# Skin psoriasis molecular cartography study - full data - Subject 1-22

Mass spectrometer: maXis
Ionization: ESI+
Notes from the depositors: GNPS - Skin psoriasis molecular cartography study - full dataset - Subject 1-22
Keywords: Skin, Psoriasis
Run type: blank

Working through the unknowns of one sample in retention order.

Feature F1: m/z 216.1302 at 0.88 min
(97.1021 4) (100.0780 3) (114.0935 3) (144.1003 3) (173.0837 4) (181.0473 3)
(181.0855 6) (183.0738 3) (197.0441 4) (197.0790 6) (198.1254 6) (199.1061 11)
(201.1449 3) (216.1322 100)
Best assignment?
No formula scored well. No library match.

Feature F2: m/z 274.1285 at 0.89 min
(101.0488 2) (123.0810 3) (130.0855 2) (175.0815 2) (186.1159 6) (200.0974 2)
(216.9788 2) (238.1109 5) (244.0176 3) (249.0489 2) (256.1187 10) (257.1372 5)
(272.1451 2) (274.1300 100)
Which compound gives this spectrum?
Precursor loses H2O to 256.1187. Small ions: 123.0810 C8H11O+. No formula scored well. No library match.

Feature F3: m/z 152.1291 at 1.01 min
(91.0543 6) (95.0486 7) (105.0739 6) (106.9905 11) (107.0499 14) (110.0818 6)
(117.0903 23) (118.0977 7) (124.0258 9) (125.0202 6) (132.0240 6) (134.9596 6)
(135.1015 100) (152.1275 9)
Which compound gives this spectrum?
Precursor loses NH3 to 135.1015. Ion formula probably C6H18NO3+. A better scan would help confirm this.

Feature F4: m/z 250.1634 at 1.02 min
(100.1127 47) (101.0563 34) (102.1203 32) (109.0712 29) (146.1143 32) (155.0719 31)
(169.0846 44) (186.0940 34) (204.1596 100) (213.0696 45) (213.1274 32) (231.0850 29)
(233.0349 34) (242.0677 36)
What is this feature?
Small ions: 100.1127 C6H14N+. No formula scored well. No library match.

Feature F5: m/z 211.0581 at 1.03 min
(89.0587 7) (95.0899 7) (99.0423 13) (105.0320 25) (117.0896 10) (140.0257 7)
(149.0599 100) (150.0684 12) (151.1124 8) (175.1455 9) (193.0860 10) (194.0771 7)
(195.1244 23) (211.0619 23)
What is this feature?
Ion formula probably C10H11O5+. The call may need more than this one scan.

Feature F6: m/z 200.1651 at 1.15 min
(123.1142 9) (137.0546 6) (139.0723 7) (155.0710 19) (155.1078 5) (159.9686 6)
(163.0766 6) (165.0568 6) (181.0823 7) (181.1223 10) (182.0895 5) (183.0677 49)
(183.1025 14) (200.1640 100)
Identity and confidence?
Precursor loses C2H7N to 155.1078. Ion formula probably C11H22NO2+. A better scan would help confirm this.

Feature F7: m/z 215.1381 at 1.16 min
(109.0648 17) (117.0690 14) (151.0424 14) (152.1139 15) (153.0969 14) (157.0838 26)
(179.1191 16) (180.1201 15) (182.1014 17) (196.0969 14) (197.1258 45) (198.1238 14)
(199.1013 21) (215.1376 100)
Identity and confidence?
Ion formula probably C10H19N2O3+.

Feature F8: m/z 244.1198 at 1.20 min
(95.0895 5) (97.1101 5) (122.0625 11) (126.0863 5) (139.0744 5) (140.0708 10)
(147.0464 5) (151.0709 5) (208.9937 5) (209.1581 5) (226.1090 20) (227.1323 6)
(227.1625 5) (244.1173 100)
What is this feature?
Precursor loses H2O to 226.1090. No formula scored well. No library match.

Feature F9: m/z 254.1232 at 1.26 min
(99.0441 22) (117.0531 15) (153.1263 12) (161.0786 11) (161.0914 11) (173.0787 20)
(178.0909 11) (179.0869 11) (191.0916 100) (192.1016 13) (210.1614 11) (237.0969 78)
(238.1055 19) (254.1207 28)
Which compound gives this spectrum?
Precursor loses NH3 to 237.0969. Small ions: 161.0914 C6H13N2O3+. Candidate ion formulas, none certain: C10H16N5O3+, score 0.46; C9H20NO7+, score 0.22. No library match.

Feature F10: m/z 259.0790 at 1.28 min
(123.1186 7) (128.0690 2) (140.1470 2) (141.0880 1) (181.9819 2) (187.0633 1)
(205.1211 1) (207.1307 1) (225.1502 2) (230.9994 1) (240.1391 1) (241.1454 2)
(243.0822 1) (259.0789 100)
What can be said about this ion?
No formula scored well. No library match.

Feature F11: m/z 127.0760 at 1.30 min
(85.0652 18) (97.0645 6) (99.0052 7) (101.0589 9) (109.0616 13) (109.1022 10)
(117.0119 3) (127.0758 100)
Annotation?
Precursor loses CH2O to 97.0645, C2H2O to 85.0652. Fragments: 101.0589 C5H9O2+, 97.0645 C6H9O+, 85.0652 C5H9O+. Ion C7H11O2+, likely [M+H]+ of C7H10O2; structure open.

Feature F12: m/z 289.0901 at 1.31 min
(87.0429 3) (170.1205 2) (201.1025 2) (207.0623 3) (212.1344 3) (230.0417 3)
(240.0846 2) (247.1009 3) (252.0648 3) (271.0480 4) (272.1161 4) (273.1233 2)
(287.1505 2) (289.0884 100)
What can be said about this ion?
Ion formula probably C11H14N4NaO4+. Another ion of the same compound would help confirm this.

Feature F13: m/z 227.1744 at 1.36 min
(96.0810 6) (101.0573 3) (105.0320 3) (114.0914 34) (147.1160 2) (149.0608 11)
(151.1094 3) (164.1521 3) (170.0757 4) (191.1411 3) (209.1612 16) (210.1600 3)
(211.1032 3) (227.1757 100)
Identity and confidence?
Ion formula probably C12H23N2O2+. A better scan would help confirm this.

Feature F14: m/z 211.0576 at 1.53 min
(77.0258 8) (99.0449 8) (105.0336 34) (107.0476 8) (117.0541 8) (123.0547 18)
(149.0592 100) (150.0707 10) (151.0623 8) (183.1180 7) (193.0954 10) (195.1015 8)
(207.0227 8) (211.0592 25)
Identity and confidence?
Small ions: 117.0541 C5H9O3+, 99.0449 C5H7O2+. No formula scored well. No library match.

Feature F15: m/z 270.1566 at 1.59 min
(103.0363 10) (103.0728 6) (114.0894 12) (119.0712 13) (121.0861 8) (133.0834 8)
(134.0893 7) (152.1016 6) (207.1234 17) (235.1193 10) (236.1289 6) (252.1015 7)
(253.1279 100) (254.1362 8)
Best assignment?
Small ions: 121.0861 C5H13O3+. Candidate ion formulas, none certain: C10H24NO7+, score 0.09. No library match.
